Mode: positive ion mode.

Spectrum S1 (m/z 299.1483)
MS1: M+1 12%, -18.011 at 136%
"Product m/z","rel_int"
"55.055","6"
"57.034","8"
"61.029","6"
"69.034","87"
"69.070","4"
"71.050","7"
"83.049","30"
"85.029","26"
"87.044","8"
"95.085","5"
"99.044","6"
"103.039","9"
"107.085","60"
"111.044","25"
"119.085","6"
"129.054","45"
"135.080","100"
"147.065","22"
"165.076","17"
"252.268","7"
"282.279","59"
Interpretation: Tentative composition C15H23O6+. This ion alone may not settle the call. Confidence 0.78. Observed at 764 s. CE 30.
Fragment ions: 165.076 C6H13O5+; 147.065 C6H11O4+; 135.080 C9H11O+; 129.054 C6H9O3+; 119.085 C9H11+; 111.044 C6H7O2+; 107.085 C8H11+; 103.039 C4H7O3+; 99.044 C5H7O2+; 95.085 C7H11+; 87.044 C4H7O2+; 85.029 C4H5O2+; 83.049 C5H7O+; 71.050 C4H7O+; 69.070 C5H9+; 69.034 C4H5O+; 61.029 C2H5O2+; 57.034 C3H5O+; 55.055 C4H7+

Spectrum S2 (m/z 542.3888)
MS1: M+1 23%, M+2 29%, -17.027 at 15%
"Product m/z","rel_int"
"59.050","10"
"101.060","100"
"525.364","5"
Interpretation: Likely formula C26H52O10 ([M+NH4]+, ion C26H56NO10+). Class: Carboxylic acids and derivatives. Confidence 0.84. Observed at 770 s. CE 30.
Fragment ions: 525.364 C26H53O10+ (NH3 lost); 101.060 C5H9O2+; 59.050 C3H7O+
Chance of each structure for C26H52O10 [M+NH4]+: CC(=O)OCC(C)OCC(C)OCC(C)OCC(C)OCC(C)OCC(C)OCC(C)OCC(C)O (in silico): 0.15; CC(=O)OCCCOCCCOCCCOCCCOCCCOCCCOCCCOCCCO: 0.09; CC(=O)OC(C)COC(C)COC(C)COC(C)COC(C)COC(C)COC(C)COC(C)CO (in silico): 0.03; other: 0.73

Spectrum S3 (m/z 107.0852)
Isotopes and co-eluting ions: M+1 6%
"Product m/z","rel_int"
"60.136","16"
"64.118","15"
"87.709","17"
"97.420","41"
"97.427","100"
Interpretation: Tentative composition C8H11+. May be an in-source fragment. Much of the strong signal is not assigned to this ion. Observed at 765 s. CE 30.

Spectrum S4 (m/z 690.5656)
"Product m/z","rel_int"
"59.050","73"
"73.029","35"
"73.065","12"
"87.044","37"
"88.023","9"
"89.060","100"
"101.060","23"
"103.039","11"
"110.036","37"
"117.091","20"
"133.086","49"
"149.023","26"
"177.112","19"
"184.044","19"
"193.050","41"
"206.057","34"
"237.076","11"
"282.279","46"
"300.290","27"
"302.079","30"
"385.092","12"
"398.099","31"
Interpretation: Low-mass fragments fit 117.091 C6H13O2+, 103.039 C4H7O3+, 101.060 C5H9O2+, 89.060 C4H9O2+, 87.044 C4H7O2+, 73.065 C4H9O+, 73.029 C3H5O2+, 59.050 C3H7O+. Often a marker: 89.060 (polyethylene glycol unit); isomers are possible. No confident formula. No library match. The spectrum may be mixed. Observed at 763 s. CE 30.

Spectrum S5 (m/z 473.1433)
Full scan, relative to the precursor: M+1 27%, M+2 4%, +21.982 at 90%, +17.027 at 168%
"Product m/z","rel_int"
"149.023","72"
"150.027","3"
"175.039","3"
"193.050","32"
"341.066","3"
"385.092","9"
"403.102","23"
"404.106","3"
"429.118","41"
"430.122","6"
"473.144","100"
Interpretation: Likely formula C24H24O10 ([M+H]+, ion C24H25O10+). Confidence 0.81. Observed at 761 s. CE 30.
Fragment ions: 473.144 C24H25O10+ precursor; 429.118 C22H21O9+ (C2H4O lost); 403.102 C20H19O9+ (C4H6O lost); 385.092 C20H17O8+ (C4H8O2 lost); 341.066 C18H13O7+; 193.050 C10H9O4+; 175.039 C10H7O3+; 149.023 C8H5O3+
Chance of each structure for C24H24O10 [M+H]+: O=C1OCCOCCOC(=O)c2ccc(cc2)C(=O)OCCOCCOC(=O)c2ccc1cc2: 0.44; O=C1OCCOCCOC(=O)c2cccc(c2)C(=O)OCCOCCOC(=O)c2cccc1c2: 0.10; O=C1OCCOCCOC(=O)c2ccccc2C(=O)OCCOCCOC(=O)c2ccccc21: 0.05; other: 0.41

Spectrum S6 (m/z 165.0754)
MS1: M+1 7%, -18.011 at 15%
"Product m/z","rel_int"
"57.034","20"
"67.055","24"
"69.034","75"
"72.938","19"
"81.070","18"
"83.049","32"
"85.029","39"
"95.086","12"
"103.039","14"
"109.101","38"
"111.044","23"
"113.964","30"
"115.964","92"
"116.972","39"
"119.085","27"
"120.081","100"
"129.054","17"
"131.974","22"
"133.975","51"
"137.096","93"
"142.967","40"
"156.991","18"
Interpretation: Neutral losses: 2 H2O to 129.054, 3 H2O to 111.044. Low-mass fragments fit 103.039 C4H7O3+, 95.086 C7H11+, 81.070 C6H9+, 67.055 C5H7+, 57.034 C3H5O+. No confident formula. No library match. Observed at 765 s. CE 30.

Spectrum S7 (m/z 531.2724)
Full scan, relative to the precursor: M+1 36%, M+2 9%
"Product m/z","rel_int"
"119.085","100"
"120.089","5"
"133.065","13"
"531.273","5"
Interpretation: Low-mass fragments fit 119.085 C9H11+. Tentative formulas, best first: C25H43N2O8S+ 0.09. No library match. Observed at 764 s. CE 30.

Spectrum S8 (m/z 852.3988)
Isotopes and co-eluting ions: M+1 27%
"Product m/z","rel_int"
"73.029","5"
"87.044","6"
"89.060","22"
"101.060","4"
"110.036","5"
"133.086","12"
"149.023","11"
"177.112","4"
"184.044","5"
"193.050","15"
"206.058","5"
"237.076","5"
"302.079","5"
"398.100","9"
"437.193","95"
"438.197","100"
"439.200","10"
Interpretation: Low-mass fragments fit 89.060 C4H9O2+, 87.044 C4H7O2+, 73.029 C3H5O2+. Often a marker: 89.060 (polyethylene glycol unit); isomers are possible. No confident formula. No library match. Observed at 765 s. CE 30.

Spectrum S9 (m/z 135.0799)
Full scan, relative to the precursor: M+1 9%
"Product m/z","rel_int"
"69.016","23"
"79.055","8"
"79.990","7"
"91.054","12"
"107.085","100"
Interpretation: Likely formula C9H10O ([M+H]+, ion C9H11O+). Class: Benzene and substituted derivatives. Confidence 0.85. Observed at 763 s. CE 30.
Fragment ions: 107.085 C8H11+ (CO lost); 91.054 C7H7+ (C2H4O lost); 79.055 C6H7+ (C3H4O lost)
Chance of each structure for C9H10O [M+H]+: 3,4-Dimethylbenzaldehyde, Cc1ccc(C=O)cc1C: 0.15; 2,4-Dimethylbenzaldehyde, Cc1ccc(C=O)c(C)c1: 0.07; 3,5-Dimethylbenzaldehyde, Cc1cc(C)cc(C=O)c1: 0.04; other: 0.74

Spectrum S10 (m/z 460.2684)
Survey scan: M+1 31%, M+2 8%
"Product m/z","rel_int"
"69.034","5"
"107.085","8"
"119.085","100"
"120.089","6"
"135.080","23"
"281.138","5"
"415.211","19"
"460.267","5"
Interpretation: Neutral losses: C2H7N to 415.211. Tentative formulas, best first: C26H38NO6+ 0.62. Under C26H38NO6+: assigned ions: 415.211 C24H31O6+, 281.138 C15H21O5+, 135.080 C9H11O+, 119.085 C9H11+, 107.085 C8H11+, 69.034 C4H5O+. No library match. Observed at 766 s. CE 30.

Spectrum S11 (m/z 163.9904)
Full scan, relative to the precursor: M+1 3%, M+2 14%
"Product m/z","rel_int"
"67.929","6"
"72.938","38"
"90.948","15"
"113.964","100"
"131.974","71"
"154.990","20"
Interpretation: Reads as inorganic or metal-containing ion. Confidence 0.80. Observed at 766 s. CE 30.

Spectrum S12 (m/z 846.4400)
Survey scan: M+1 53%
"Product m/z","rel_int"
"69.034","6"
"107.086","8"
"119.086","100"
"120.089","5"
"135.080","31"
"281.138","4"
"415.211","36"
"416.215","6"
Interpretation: Low-mass fragments fit 135.080 C9H11O+, 119.086 C9H11+, 107.086 C8H11+, 69.034 C4H5O+. No confident formula. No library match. Observed at 766 s. CE 30.

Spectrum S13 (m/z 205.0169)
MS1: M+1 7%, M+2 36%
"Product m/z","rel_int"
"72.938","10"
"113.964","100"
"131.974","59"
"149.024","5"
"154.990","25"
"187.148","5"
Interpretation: Reads as inorganic or metal-containing ion. Confidence 0.80. Observed at 770 s. CE 30.

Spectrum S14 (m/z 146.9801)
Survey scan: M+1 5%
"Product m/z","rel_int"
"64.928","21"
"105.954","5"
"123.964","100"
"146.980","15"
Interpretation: Probably not a sample metabolite as such: magnesium adduct ion, MgC2H4N2O2Cl+. Confidence 0.69. Observed at 767 s. CE 30.

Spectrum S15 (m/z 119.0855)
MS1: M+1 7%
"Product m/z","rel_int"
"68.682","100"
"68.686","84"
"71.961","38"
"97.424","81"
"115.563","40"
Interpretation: Tentative composition C9H11+. May be an in-source fragment. Much of the strong signal is not assigned to this ion. Observed at 769 s. CE 30.

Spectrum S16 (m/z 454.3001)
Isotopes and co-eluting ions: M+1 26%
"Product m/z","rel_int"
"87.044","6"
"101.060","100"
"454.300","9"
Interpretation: Tentative formulas, best first: C21H44NO9+ 0.83. Top candidate: [M+NH4]+ of C21H40O9. Under C21H44NO9+: fragment formulas: 101.060 C5H9O2+, 87.044 C4H7O2+. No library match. Observed at 771 s. CE 30.

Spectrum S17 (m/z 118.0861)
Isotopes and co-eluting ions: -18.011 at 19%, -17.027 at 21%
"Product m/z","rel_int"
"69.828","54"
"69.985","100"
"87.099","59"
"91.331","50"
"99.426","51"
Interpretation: Tentative composition C5H12NO2+. This scan alone may not settle the call. Much of the strong signal is not assigned to this ion. Observed at 769 s. CE 30.

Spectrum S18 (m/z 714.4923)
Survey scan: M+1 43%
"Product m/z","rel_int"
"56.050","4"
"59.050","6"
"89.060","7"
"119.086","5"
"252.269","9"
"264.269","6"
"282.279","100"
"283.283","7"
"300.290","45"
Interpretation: Low-mass fragments fit 119.086 C9H11+, 89.060 C4H9O2+, 59.050 C3H7O+. Tentative formulas, best first: C42H68NO8+ 0.39. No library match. Observed at 763 s. CE 30.

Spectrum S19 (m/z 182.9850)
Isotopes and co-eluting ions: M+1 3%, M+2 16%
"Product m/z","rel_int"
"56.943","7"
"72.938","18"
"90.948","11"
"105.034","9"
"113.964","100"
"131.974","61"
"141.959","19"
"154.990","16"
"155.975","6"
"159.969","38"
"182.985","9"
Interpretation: Reads as inorganic or metal-containing ion. Confidence 0.80. Observed at 769 s. CE 30.

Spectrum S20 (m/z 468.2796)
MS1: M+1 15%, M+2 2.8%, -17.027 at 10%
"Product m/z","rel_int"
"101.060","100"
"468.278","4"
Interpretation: Low-mass fragments fit 101.060 C5H9O2+. Tentative formulas, best first: C21H42NO10+ 0.67; C25H42NO5S+ 0.12. Top candidate: [M+NH4]+ of C21H38O10. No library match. Observed at 766 s. CE 30.

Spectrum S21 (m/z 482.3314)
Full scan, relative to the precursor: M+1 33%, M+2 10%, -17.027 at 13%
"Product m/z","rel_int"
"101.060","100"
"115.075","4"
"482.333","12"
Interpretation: Tentative formulas, best first: C23H48NO9+ 0.66; C27H48NO4S+ 0.12. Top candidate: [M+NH4]+ of C23H44O9. Under C23H48NO9+: peaks explained: 115.075 C6H11O2+, 101.060 C5H9O2+. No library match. Observed at 762 s. CE 30.

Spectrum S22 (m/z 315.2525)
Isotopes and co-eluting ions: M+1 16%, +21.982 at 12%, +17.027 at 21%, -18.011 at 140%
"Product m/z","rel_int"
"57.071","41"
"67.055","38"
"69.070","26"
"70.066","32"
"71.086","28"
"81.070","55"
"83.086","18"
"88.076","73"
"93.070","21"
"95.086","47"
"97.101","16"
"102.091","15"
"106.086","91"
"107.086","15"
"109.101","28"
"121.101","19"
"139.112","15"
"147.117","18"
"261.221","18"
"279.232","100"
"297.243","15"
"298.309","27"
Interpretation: Neutral losses: H2O to 297.243, 2 H2O to 279.232, 3 H2O to 261.221. Low-mass fragments fit 139.112 C9H15O+, 109.101 C8H13+, 107.086 C8H11+, 106.086 C4H12NO2+, 102.091 C5H12NO+, 97.101 C7H13+, 95.086 C7H11+, 93.070 C7H9+, 88.076 C4H10NO+, 83.086 C6H11+, 81.070 C6H9+, 71.086 C5H11+, 70.066 C4H8N+, 69.070 C5H9+, 67.055 C5H7+, 57.071 C4H9+. Often a marker: 70.066 (proline immonium); isomers are possible. No confident formula. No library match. Observed at 768 s. CE 30.

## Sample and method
Instrument: Thermo Scientific Q Exactive Plus
